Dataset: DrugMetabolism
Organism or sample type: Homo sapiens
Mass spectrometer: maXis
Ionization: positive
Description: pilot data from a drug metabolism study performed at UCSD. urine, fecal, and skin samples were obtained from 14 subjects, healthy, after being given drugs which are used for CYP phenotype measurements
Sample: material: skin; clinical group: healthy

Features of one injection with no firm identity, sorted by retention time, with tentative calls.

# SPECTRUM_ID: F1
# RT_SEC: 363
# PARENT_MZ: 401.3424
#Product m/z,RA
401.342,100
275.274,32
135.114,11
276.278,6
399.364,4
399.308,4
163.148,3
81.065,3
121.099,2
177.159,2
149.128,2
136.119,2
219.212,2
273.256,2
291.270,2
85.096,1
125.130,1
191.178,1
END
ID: Best ion formula, uncertain: C27H45O2+. This scan alone may not settle the call. Confidence 0.72.
Peak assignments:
401.342 C27H45O2+ precursor
275.274 C20H35+
273.256 C20H33+
163.148 C12H19+
121.099 C9H13+
Structure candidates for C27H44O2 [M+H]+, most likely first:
0.21 alfacalcidol, C=C1C(=CC=C2CCCC3(C)C2CCC3C(C)CCCC(C)C)CC(O)CC1O
0.05 Gefarnate, CC(C)=CCCC(C)=CCCC(C)=CCCC(=O)OCC=C(C)CCC=C(C)C
0.03 Calcidiol, C=C1CCC(O)CC1=CC=C1CCCC2(C)C1CCC2C(C)CCCC(C)(C)O
0.71 other

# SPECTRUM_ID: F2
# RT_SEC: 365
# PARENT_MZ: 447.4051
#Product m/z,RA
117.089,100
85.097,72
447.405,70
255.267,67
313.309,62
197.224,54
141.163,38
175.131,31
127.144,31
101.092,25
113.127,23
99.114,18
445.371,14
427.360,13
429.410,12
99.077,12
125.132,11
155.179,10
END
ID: Ion C26H55O5+, likely [M+H]+ of C26H54O5; structure open.

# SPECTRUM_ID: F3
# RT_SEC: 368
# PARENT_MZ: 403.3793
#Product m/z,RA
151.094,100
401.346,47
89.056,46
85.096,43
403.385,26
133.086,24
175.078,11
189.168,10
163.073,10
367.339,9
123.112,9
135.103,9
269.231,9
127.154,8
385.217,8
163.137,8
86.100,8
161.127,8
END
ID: Ion C24H51O4+, likely [M+H]+ of C24H50O4; structure open.

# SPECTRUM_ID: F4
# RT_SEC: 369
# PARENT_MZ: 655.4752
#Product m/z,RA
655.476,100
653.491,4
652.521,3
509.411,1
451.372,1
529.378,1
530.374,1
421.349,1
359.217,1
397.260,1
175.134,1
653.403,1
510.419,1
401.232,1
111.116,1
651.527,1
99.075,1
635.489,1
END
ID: Neutral losses: C6H10O4 to 509.411. Low-mass fragments fit 111.116 C8H15+.

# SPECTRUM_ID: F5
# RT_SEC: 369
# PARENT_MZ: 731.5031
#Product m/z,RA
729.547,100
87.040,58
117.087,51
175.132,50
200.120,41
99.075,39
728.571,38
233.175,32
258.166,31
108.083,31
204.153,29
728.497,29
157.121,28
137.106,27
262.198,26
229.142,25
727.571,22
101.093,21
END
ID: Best ion formula, uncertain: C41H73NaO7P+. This ion alone may not settle the call. Some main peaks are unassigned, so the spectrum may be mixed.

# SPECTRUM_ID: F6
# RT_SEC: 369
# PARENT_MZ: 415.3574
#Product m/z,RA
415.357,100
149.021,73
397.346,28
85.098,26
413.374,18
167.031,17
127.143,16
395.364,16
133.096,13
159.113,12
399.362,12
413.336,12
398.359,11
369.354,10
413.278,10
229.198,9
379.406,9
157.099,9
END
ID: Best ion formula, uncertain: C28H47O2+. Some main peaks are unassigned, so the spectrum may be mixed.

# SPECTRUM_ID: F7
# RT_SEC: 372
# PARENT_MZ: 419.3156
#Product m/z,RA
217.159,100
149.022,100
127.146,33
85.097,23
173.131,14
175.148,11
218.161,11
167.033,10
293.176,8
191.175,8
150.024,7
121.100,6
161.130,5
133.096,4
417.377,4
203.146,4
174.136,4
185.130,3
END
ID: Ion C26H43O4+, likely [M+H]+ of C26H42O4; structure open. Likely class: Benzene and substituted derivatives. Confidence 0.78.
Peak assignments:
293.176 C17H25O4+
217.159 C15H21O+
175.148 C13H19+
173.131 C13H17+
167.033 C8H7O4+
149.022 C8H5O3+
127.146 C9H19+
121.100 C9H13+

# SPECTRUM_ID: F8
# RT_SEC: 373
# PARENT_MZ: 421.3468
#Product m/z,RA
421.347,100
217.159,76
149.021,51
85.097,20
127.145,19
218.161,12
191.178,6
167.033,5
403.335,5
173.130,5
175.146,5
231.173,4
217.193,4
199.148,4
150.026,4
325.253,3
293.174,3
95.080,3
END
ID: Best ion formula, uncertain: C30H45O+. This scan alone may not settle the call.

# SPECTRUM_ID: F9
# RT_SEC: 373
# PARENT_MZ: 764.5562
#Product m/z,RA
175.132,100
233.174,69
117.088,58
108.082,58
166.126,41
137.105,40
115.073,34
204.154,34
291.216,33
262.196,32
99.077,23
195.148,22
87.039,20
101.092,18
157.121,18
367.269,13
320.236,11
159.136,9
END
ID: Best ion formula, uncertain: C42H79NNaO9+. This ion alone may not settle the call. Some main peaks are unassigned, so the spectrum may be mixed.

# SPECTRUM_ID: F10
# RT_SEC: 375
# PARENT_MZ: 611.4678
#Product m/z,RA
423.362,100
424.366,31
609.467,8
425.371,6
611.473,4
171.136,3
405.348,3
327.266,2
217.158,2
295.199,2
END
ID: Ion C39H63O5+, likely [M+H]+ of C39H62O5; structure open. Likely class: Prenol lipids. Confidence 0.88.
Peak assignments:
423.362 C30H47O+

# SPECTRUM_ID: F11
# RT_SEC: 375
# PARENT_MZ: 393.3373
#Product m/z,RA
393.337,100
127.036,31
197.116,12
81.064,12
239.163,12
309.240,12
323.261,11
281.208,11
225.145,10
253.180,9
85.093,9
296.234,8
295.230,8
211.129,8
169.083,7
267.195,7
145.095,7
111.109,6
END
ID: Low-mass fragments fit 145.095 C6H13N2O2+.

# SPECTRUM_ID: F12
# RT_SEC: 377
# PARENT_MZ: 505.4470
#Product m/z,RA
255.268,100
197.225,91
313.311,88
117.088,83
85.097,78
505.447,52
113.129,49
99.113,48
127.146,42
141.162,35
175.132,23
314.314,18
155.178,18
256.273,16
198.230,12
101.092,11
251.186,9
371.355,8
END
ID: Best ion formula, uncertain: C29H61O6+.

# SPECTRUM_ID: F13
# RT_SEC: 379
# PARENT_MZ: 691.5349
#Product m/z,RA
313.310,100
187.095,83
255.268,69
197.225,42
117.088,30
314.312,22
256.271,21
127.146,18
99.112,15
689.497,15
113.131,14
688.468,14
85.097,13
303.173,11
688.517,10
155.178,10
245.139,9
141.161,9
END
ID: Low-mass fragments fit 155.178 C11H23+, 127.146 C9H19+, 113.131 C8H17+.

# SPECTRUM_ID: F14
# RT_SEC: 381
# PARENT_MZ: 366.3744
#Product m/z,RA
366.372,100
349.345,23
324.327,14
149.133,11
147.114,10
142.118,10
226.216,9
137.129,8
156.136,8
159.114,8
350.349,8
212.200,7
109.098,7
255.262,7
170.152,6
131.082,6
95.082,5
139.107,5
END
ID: Likely the lipid FA 24:1 amide (C24H47NO, [M+H]+).

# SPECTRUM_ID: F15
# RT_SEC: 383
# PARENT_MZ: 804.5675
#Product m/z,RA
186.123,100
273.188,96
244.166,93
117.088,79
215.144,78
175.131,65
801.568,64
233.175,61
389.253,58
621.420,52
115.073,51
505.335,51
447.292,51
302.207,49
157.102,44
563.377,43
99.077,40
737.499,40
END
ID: Best ion formula, uncertain: C45H79N3O7P+. This ion alone may not settle the call. Confidence 0.54.
Peak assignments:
737.499 C44H70N2O5P+
621.420 C36H62O6P+
563.377 C28H56N2O7P+
505.335 C25H50N2O6P+
244.166 C11H22N3O3+
215.144 C15H19O+
186.123 C8H16N3O2+
175.131 C9H19O3+

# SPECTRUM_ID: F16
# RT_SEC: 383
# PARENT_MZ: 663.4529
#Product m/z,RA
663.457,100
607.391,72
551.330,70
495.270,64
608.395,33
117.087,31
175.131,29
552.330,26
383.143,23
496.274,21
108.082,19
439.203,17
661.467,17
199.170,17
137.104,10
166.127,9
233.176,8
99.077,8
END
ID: Tentatively Tris(2,4-di-tert-butylphenyl)phosphate, CC(C)(C)c1ccc(OP(=O)(Oc2ccc(C(C)(C)C)cc2C(C)(C)C)Oc2ccc(C(C)(C)C)cc2C(C)(C)C)c(C(C)(C)C)c1 or a related isomer (C42H63O4P, [M+H]+).

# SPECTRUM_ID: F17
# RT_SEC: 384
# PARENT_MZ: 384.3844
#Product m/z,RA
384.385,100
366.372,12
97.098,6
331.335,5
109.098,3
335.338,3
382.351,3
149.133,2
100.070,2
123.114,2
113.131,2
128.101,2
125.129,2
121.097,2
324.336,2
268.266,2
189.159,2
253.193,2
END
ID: Composition C24H50NO2+; not identified further.

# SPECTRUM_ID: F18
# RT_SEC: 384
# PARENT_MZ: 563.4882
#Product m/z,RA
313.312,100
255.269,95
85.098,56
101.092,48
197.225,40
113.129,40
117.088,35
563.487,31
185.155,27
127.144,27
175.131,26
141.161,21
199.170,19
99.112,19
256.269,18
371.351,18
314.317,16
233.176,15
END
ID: Ion C32H67O7+, likely [M+H]+ of C32H66O7; structure open.

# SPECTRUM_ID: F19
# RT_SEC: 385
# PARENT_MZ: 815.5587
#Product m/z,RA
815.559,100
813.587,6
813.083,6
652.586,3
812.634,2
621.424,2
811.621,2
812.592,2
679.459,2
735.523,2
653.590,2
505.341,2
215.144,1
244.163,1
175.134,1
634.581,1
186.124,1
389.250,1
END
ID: Best ion formula, uncertain: C46H81NaO8P+. This ion alone may not settle the call.

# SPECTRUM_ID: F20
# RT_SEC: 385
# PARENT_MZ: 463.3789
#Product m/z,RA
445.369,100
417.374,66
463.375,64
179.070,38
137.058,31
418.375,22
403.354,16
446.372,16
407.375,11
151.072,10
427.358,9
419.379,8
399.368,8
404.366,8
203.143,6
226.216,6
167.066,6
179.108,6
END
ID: Best ion formula, uncertain: C29H51O4+. Confidence 0.90.
Peak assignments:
463.375 C29H51O4+ precursor
445.369 C29H49O3+
427.358 C29H47O2+
417.374 C28H49O2+
403.354 C27H47O2+
203.143 C14H19O+
179.070 C10H11O3+
137.058 C8H9O2+
Structure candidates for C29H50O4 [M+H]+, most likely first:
0.10 Alpha-Tocospiro A, CC(=O)C1(O)C(C)=C(C)C(=O)C12CCC(C)(CCCC(C)CCCC(C)CCCC(C)C)O2
0.04 CC(=O)C12OC(C)(CCCC(C)CCCC(C)CCCC(C)C)CCC1(O)C(=O)C(C)=C2C
0.86 other

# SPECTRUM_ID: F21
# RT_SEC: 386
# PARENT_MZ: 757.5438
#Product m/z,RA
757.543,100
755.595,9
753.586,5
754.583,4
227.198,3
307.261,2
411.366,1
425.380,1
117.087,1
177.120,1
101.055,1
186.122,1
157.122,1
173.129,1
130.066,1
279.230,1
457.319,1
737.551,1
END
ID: Best ion formula, uncertain: C40H78NaO11+. This ion alone may not settle the call.

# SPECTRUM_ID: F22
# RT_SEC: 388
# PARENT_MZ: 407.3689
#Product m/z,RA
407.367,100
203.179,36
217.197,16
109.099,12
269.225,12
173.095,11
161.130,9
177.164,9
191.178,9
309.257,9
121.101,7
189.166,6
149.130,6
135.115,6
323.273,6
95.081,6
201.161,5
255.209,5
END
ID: Best ion formula, uncertain: C30H47+. Confidence 0.78.
Peak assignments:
407.367 C30H47+ precursor
323.273 C24H35+
309.257 C23H33+
269.225 C20H29+
255.209 C19H27+
203.179 C15H23+
201.161 C15H21+
191.178 C14H23+
177.164 C13H21+
149.130 C11H17+
135.115 C10H15+
121.101 C9H13+
Structure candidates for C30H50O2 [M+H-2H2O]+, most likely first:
0.26 Betulin, C=C(C)C1CCC2(CO)CCC3(C)C(CCC4C5(C)CCC(O)C(C)(C)C5CCC43C)C12
0.74 other

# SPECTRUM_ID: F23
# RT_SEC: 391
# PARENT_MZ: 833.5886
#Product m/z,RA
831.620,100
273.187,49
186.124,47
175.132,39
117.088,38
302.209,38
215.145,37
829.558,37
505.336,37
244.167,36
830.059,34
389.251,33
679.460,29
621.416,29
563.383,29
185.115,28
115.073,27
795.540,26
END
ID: Best ion formula, uncertain: C48H83NO8P+. What was isolated is the M+1 isotope of that ion. Confidence 0.58.

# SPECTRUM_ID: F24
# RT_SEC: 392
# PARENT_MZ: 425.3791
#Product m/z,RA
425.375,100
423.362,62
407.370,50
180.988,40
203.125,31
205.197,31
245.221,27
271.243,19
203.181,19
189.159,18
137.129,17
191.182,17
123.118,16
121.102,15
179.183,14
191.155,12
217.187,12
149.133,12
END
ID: Composition C30H49O+; not identified further.

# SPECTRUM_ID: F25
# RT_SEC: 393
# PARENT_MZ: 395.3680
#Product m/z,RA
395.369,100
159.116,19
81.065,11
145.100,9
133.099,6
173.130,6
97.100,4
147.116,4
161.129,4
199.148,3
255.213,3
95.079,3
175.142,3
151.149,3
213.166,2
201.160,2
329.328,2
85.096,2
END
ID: Best ion formula, uncertain: C29H47+. Likely class: Steroids and steroid derivatives. Confidence 0.88.
Peak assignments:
395.369 C29H47+ precursor
199.148 C15H19+
173.130 C13H17+
159.116 C12H15+
151.149 C11H19+
147.116 C11H15+
145.100 C11H13+
133.099 C10H13+
97.100 C7H13+
Structure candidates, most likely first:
0.19 Ikshusterol, CCC(CCC(C)C1CCC2C3C(O)C=C4CC(O)CCC4(C)C3CCC12C)C(C)C as [M+H-2H2O]+
0.04 Stigmast-4-ene-3,6-diol, CCC(CCC(C)C1CCC2C3CC(O)C4=CC(O)CCC4(C)C3CCC12C)C(C)C as [M+H-2H2O]+
0.04 CCC(CCC(C)C1CCC2C3C=CC4=CC=CCC4(C)C3CCC12C)C(C)C as [M+H]+
0.73 other
